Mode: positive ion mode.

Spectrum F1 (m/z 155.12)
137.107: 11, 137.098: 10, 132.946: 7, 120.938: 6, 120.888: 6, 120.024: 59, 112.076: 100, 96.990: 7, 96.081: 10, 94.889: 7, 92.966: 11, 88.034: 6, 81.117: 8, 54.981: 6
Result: No formula scored well. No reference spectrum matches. Elutes at 4646 s.

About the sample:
Source given for the study: environmental samples
Mass spectrometer: LTQ Orbitrap Velos Pro
Time: day 28
Setting: Laurel stream
Microcosm type: biotic
Health: hydraulic fracturing impacted
Material: stream water
Treatment: DBNPA biocide
Title: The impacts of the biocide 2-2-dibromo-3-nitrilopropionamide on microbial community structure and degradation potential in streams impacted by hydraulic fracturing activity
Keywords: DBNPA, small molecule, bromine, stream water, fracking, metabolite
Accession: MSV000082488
